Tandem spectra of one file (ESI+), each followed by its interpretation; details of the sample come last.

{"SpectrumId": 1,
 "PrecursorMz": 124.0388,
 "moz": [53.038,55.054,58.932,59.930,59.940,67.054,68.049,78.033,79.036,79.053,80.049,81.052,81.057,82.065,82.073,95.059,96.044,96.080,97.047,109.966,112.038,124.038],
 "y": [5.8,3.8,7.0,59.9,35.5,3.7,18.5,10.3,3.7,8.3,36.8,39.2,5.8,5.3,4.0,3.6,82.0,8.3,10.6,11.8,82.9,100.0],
 "assignment": ["C4H5+","","","","","","C4H6N+","C5H4N+","","","C5H6N+","","","","","","C5H6NO+","","","","","C6H6NO2+ (precursor)"]}
Call: Likely formula C6H5NO2 ([M+H]+, ion C6H6NO2+). RT = 8.4 min.
Structure candidates for C6H5NO2 [M+H]+, most likely first: nicotinic acid, O=C(O)c1cccnc1: 22%; 5-hydroxypyridine-2-carbaldehyde, O=Cc1ccc(O)cn1: 11%; not listed: 67%

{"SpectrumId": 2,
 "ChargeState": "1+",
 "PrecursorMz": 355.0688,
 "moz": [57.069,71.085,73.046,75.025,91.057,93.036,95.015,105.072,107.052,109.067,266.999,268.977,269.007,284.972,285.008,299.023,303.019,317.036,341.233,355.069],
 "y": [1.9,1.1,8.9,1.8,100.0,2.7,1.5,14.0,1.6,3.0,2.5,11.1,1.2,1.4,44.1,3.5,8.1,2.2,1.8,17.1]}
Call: Likely siloxane background ion. RT = 8.4 min

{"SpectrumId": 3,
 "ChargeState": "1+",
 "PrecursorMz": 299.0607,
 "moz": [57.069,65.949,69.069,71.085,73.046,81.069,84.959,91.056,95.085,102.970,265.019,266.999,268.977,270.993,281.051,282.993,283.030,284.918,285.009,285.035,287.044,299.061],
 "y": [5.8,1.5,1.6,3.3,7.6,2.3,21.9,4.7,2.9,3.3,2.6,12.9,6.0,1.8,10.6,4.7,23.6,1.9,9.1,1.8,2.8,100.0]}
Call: Fragments with one fitting formula: 95.085 C7H11+, 81.069 C6H9+, 71.085 C5H11+, 69.069 C5H9+, 57.069 C4H9+. RT = 8.4 min

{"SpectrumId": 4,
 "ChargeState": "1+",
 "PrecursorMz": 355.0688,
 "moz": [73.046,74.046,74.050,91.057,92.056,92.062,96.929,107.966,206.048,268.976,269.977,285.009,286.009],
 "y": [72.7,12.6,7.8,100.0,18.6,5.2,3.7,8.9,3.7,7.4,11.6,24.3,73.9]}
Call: Likely metal adduct ion. A better scan would help confirm this. RT = 8.4 min

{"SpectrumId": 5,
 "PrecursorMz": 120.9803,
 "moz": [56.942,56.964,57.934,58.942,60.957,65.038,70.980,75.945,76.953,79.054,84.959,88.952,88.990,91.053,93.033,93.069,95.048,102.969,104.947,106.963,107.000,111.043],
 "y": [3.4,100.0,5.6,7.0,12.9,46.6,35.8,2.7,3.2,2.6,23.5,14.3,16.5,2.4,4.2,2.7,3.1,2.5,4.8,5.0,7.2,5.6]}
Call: Likely inorganic or metal-containing ion. RT = 8.4 min

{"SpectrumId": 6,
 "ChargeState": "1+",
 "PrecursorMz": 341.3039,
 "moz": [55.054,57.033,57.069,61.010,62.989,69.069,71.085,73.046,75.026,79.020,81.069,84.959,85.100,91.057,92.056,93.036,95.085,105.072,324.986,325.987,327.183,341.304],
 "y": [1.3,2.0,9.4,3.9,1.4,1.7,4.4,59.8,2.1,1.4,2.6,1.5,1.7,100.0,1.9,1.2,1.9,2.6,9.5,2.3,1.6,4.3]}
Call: The ion is C21H41O3+. A better scan would help confirm this. Much of the strong signal is not assigned to this ion. RT = 8.4 min

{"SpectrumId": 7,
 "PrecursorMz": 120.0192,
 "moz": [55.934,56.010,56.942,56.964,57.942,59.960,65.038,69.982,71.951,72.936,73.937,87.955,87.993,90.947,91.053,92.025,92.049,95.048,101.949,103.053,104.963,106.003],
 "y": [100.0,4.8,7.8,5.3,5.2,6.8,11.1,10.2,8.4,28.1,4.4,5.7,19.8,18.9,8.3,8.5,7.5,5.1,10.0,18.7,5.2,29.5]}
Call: Neutral losses: CH4O to 87.993. Fragments with one fitting formula: 65.038 C5H5+. RT = 8.4 min

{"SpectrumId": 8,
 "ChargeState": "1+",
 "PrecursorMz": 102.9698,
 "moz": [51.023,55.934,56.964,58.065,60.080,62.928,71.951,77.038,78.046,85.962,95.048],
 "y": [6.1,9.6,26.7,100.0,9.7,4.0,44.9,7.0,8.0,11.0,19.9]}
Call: Probably not a sample metabolite as such: calcium adduct ion, CaCH3O3+. A better scan would help confirm this. RT = 8.4 min

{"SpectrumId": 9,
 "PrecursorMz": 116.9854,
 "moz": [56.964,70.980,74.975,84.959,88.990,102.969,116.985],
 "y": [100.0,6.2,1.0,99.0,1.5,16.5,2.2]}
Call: Likely inorganic or metal-containing ion. RT = 8.4 min

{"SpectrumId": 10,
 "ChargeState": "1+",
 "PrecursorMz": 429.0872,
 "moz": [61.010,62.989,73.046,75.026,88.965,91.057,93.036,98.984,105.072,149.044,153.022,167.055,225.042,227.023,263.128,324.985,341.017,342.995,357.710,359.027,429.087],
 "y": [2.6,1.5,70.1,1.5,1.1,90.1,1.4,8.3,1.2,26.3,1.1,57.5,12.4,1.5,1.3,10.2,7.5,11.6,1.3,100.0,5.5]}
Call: Likely siloxane background ion. RT = 8.4 min

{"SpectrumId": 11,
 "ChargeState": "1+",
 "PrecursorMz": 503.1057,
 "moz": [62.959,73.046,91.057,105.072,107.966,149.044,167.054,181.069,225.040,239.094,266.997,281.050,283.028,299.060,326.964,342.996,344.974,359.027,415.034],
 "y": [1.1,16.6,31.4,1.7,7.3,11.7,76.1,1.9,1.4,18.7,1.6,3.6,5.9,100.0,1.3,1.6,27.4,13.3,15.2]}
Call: Likely siloxane background ion. RT = 8.4 min

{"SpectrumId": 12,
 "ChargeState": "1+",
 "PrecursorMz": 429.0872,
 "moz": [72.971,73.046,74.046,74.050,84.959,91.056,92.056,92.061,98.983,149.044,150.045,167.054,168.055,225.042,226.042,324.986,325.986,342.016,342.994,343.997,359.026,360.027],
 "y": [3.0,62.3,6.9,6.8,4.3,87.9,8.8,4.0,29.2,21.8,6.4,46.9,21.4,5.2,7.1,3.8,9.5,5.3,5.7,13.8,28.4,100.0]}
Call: Likely siloxane background ion. A better scan would help confirm this. RT = 8.4 min

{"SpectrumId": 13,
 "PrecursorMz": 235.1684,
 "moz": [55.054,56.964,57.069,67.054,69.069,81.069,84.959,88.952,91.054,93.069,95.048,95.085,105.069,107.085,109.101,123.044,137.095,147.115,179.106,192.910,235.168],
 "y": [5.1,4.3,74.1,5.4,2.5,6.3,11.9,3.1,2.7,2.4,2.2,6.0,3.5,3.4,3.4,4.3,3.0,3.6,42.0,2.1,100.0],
 "assignment": ["C4H7+","","C4H9+","C5H7+","","C6H9+","","","","","","C7H11+","C8H9+","C8H11+","C8H13+","C7H7O2+","C9H13O+","C11H15+","C11H15O2+","","C15H23O2+ (precursor)"]}
Call: Tentatively 3,5-Ditert-butyl-4-hydroxybenzaldehyde, CC(C)(C)c1cc(C=O)cc(C(C)(C)C)c1O or a related isomer (C15H22O2, [M+H]+). RT = 8.4 min.
Structure candidates for C15H22O2 [M+H]+, most likely first: 3,5-Ditert-butyl-4-hydroxybenzaldehyde, CC(C)(C)c1cc(C=O)cc(C(C)(C)C)c1O: 36%; 3,5-Di-tert-butylsalicylaldehyde, CC(C)(C)c1cc(C=O)c(O)c(C(C)(C)C)c1: 12%; not listed: 52%

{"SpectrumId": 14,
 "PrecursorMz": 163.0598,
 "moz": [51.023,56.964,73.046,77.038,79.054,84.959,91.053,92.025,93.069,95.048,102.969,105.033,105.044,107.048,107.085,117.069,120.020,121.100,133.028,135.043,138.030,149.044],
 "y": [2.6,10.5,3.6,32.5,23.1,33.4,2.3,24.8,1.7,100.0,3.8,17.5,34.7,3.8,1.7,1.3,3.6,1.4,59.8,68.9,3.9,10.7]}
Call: Tentative composition C6H11O5+. This ion alone may not settle the call. RT = 8.4 min

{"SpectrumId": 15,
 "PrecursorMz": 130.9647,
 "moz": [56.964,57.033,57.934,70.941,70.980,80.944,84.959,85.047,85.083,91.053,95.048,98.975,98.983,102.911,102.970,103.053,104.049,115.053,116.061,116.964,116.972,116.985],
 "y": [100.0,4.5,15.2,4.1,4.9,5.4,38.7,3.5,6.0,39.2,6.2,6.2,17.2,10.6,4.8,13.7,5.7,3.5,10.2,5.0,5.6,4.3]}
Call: Probably not a sample metabolite as such: calcium adduct ion, CaC2H3O4+. RT = 8.4 min

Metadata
Acquired on: Orbitrap Fusion Lumos
Sample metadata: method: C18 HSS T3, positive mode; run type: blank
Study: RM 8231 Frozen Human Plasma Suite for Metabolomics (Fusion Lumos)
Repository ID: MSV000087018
